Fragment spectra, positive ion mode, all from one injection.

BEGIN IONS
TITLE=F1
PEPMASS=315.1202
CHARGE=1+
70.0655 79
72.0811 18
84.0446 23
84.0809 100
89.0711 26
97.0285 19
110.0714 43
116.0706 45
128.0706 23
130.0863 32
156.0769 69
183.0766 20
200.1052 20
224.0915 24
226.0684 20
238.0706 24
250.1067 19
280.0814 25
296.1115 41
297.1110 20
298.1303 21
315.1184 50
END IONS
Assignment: Mass differences fit H2O to 297.1110. By mass alone: 116.0706 C5H10NO2+, 89.0711 C3H9N2O+, 84.0809 C5H10N+, 84.0446 C4H6NO+, 72.0811 C4H10N+, 70.0655 C4H8N+. Commonly read as 84.0809 (lysine or pipecolate immonium), 84.0446 (glutamate or glutamine fragment), 70.0655 (proline immonium), though other structures fit. Ranked ion formulas (unconfirmed): C14H15N6O3+ 0.49. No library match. It comes off at 0.4 min.

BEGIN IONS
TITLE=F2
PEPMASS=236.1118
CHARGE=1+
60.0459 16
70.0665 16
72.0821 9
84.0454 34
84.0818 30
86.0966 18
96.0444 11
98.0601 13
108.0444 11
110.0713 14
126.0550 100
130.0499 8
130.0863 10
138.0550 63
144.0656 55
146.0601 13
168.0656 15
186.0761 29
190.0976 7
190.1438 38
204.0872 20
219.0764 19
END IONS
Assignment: [M+H]+ of C9H17NO6; probably Methyl 2-acetamido-2-deoxy-glucopyranoside, COC1OC(CO)C(O)C(O)C1NC(C)=O or a near isomer. Likely class: Organooxygen compounds. (p = 0.80). It comes off at 0.4 min.
Peak formulas, by exact mass: 84.0454 C4H6NO+ | 84.0818 C5H10N+ | 86.0966 C5H12N+ | 96.0444 C5H6NO+ | 98.0601 C5H8NO+ | 108.0444 C6H6NO+ | 126.0550 C6H8NO2+ | 130.0499 C5H8NO3+ | 130.0863 C6H12NO2+ | 138.0550 C7H8NO2+ (C2H10O4 lost) | 144.0656 C6H10NO3+ (C3H8O3 lost) | 146.0601 C9H8NO+ (H10O5 lost) | 168.0656 C8H10NO3+ (CH8O3 lost) | 186.0761 C8H12NO4+ (CH6O2 lost) | 204.0872 C8H14NO5+ (CH4O lost)
Ranked candidates for C9H17NO6 [M+H]+: Methyl 2-acetamido-2-deoxy-glucopyranoside, COC1OC(CO)C(O)C(O)C1NC(C)=O: 28% | COC1OC(CO)C(O)C(NC(C)=O)C1O: 4% | COC1OC(C(O)CO)C(O)C1NC(C)=O: 3% | other: 65%

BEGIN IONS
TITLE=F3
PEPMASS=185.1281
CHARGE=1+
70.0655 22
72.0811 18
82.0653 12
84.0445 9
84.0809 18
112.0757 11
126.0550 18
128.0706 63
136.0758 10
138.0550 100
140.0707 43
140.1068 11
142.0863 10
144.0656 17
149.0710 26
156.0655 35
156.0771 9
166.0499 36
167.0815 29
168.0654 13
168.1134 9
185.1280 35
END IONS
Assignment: Best ion formula, uncertain: C9H17N2O2+. It comes off at 0.4 min.

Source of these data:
Organism: Mus musculus
Acquired on: Q Exactive
Preparation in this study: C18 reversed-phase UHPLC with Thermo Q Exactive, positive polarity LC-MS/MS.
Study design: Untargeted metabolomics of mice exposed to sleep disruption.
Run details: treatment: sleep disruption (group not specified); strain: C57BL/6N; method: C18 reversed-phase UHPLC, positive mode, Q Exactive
Data set: ONR MouseStudy
Keywords: Sleep disruption
